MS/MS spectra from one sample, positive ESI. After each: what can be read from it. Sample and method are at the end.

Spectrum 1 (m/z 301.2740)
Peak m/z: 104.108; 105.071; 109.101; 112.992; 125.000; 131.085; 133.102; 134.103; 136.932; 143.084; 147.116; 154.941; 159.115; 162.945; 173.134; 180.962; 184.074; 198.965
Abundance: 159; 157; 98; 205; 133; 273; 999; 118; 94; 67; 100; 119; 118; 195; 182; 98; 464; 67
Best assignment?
Unassigned. Retention time: 337 s.

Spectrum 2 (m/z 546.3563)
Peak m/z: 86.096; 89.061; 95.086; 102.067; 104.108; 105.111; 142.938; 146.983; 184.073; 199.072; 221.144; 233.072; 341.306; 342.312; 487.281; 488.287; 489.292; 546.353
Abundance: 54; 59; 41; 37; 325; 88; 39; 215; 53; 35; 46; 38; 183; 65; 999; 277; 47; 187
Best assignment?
Tentatively the lipid LPC 18:0 (C26H54NO7P, [M+Na]+). Retention time: 339 s.
Peak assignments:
  86.096: C5H12N+
  95.086: C7H11+
  104.108: C5H14NO+
  146.983: C4H4O4P+
  341.306: C21H41O3+
  487.281: C23H45NaO7P+ (C3H9N lost)
  546.353: precursor

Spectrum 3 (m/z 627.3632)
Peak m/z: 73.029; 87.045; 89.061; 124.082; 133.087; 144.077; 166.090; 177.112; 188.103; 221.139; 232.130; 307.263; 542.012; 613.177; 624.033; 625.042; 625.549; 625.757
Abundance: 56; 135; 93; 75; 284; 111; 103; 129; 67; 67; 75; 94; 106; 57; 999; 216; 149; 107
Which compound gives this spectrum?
Low-mass fragments fit 144.077 C5H10N3O2+, 133.087 C6H13O3+, 87.045 C4H7O2+, 73.029 C3H5O2+. Commonly read as 133.087 (polyethylene glycol unit), though other structures fit. Retention time: 345 s.

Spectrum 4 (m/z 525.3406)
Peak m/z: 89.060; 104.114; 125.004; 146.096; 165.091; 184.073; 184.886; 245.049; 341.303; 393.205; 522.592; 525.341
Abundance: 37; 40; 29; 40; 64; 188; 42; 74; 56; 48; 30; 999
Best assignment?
Low-mass fragments fit 146.096 C10H12N+, 89.060 C4H9O2+. Commonly read as 89.060 (polyethylene glycol unit), though other structures fit. Retention time: 357 s.

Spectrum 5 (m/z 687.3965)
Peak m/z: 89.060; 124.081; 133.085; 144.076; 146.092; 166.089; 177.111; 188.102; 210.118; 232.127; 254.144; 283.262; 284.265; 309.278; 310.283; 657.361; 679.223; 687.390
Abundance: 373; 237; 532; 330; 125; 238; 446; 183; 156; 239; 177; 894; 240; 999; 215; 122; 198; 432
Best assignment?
Low-mass fragments fit 146.092 C5H12N3O2+, 144.076 C5H10N3O2+, 89.060 C4H9O2+. Commonly read as 89.060 (polyethylene glycol unit), though other structures fit. Retention time: 360 s.

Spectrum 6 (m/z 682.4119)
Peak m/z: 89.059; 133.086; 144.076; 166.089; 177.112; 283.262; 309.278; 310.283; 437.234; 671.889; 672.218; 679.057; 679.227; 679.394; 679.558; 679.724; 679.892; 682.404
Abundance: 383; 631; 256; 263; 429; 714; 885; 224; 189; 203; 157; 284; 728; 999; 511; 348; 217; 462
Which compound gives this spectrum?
Low-mass fragments fit 144.076 C5H10N3O2+, 89.059 C4H9O2+. Commonly read as 89.059 (polyethylene glycol unit), though other structures fit. Retention time: 360 s.

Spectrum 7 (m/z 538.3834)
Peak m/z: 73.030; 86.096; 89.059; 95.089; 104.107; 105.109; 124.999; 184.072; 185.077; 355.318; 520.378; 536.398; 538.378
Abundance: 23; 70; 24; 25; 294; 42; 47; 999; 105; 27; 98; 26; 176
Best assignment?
Tentatively the lipid LPC 19:0 (C27H56NO7P, [M+H]+). Retention time: 361 s.
Peak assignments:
  86.096: C5H12N+
  104.107: C5H14NO+
  184.072: C9H12O4+•
  520.378: C27H55NO6P+ (H2O lost)

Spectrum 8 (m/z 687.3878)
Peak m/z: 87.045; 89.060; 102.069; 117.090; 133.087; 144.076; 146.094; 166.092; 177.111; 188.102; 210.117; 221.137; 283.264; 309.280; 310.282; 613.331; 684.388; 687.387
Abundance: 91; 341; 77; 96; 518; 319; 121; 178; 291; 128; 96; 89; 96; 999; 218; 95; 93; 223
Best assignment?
Low-mass fragments fit 144.076 C5H10N3O2+, 133.087 C6H13O3+, 89.060 C4H9O2+, 87.045 C4H7O2+. Commonly read as 133.087 (polyethylene glycol unit), 89.060 (polyethylene glycol unit), though other structures fit. Retention time: 362 s.

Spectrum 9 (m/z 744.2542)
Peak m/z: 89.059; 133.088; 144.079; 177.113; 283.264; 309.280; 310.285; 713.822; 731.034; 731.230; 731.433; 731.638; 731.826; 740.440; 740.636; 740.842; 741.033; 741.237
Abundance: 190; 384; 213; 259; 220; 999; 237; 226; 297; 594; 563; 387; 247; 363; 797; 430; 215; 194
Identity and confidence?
Low-mass fragments fit 89.059 C4H9O2+. Commonly read as 89.059 (polyethylene glycol unit), though other structures fit. Retention time: 364 s.

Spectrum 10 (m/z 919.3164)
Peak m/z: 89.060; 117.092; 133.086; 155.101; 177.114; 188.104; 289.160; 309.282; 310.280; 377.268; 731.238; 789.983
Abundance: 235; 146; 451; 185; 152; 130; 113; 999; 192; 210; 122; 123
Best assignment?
Low-mass fragments fit 117.092 C6H13O2+, 89.060 C4H9O2+. Commonly read as 89.060 (polyethylene glycol unit), though other structures fit. Retention time: 365 s.

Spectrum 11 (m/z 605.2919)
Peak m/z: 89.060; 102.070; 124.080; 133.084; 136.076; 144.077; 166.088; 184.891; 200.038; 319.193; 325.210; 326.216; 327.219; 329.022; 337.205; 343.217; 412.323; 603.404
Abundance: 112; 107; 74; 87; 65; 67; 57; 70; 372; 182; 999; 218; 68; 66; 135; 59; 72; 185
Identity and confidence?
Low-mass fragments fit 136.076 C8H10NO+, 89.060 C4H9O2+. Retention time: 394 s.

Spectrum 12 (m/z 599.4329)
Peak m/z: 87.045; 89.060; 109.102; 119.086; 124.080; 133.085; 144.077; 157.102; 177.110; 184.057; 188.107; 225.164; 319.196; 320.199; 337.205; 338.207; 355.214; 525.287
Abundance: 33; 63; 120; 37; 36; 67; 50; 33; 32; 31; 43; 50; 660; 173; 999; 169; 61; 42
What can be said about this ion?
Low-mass fragments fit 109.102 C8H13+, 89.060 C4H9O2+. Retention time: 396 s.

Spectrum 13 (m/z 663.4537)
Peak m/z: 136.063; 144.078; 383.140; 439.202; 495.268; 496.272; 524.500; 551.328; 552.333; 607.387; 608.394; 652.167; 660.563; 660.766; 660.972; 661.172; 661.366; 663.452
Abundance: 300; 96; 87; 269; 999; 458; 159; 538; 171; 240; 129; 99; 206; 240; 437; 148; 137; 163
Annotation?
Tentatively Tris(2,4-di-tert-butylphenyl)phosphate, CC(C)(C)c1ccc(OP(=O)(Oc2ccc(C(C)(C)C)cc2C(C)(C)C)Oc2ccc(C(C)(C)C)cc2C(C)(C)C)c(C(C)(C)C)c1 (C42H63O4P, [M+H]+). Retention time: 449 s.

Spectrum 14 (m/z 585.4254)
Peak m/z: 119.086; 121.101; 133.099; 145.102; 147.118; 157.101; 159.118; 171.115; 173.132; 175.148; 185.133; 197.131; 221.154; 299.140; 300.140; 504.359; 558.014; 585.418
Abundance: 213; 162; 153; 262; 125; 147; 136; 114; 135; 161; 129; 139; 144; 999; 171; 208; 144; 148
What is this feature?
Low-mass fragments fit 173.132 C13H17+, 159.118 C12H15+, 157.101 C12H13+, 147.118 C11H15+, 145.102 C11H13+, 121.101 C9H13+, 119.086 C9H11+. Retention time: 453 s.

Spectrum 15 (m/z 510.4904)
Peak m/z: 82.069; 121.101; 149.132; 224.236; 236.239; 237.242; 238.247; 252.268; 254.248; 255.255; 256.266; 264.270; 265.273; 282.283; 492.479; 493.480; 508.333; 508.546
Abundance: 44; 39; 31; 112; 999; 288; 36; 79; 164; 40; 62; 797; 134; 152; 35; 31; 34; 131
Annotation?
Tentatively the lipid Cer 32:1;O2 (C32H63NO3, [M+H]+). Retention time: 544 s.
Peak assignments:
  236.239: C16H30N+
  252.268: C17H34N+
  254.248: C16H32NO+
  264.270: C18H34N+

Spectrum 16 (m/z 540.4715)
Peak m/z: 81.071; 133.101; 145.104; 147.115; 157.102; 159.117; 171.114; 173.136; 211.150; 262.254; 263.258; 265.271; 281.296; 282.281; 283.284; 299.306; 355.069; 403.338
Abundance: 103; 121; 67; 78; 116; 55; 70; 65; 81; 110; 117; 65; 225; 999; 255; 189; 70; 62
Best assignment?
Low-mass fragments fit 159.117 C12H15+, 157.102 C12H13+, 133.101 C10H13+, 81.071 C6H9+. Retention time: 549 s.

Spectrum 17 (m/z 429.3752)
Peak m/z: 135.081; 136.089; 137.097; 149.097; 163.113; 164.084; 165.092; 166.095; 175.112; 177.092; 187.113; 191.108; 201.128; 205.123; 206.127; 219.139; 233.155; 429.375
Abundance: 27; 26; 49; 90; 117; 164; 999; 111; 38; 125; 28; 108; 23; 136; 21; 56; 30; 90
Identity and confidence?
Ion C29H49O2+, likely [M+H]+ of C29H48O2; structure open. Retention time: 565 s.
Peak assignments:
  137.097: C9H13O+
  149.097: C10H13O+
  163.113: C11H15O+
  164.084: C10H12O2+•
  165.092: C10H13O2+
  177.092: C11H13O2+
  191.108: C12H15O2+
  205.123: C13H17O2+
  219.139: C14H19O2+
  429.375: precursor
Candidates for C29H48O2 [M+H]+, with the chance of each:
  0.30 C=C(C)CCCC(C)CCCC(C)CCCC1(C)CCc2c(C)c(O)c(C)c(C)c2O1
  0.03 C=C(C)C(CCC(C)CCCC(C)C)CCC1(C)CCc2c(C)c(O)c(C)c(C)c2O1
  0.67 other

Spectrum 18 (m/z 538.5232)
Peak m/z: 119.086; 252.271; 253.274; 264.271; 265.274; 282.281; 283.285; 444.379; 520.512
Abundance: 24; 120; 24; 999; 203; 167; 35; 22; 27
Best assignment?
Best ion formula, uncertain: C34H68NO3+. A better scan would help confirm this. Retention time: 580 s.

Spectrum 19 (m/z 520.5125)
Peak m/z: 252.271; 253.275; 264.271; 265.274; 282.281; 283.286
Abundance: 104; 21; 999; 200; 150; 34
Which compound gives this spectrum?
Best ion formula, uncertain: C34H66NO2+. This ion alone may not settle the call. Retention time: 580 s.

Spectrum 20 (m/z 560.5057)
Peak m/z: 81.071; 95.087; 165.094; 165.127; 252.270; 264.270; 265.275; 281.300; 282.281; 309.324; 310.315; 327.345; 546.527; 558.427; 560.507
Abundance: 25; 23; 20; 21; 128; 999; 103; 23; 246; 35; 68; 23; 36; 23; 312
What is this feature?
Tentatively the lipid Cer 36:4;O2 (C36H65NO3, [M+H]+). Retention time: 582 s.
Peak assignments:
  252.270: C17H34N+
  264.270: C18H34N+
  282.281: C18H36NO+
  560.507: precursor

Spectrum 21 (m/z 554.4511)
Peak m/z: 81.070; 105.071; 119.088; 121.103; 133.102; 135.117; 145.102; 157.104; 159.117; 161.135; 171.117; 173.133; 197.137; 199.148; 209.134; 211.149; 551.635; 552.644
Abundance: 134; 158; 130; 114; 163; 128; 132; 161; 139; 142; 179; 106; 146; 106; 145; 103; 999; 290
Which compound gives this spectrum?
Low-mass fragments fit 173.133 C13H17+, 171.117 C13H15+, 159.117 C12H15+, 145.102 C11H13+, 135.117 C10H15+, 133.102 C10H13+, 105.071 C8H9+, 81.070 C6H9+. Retention time: 590 s.
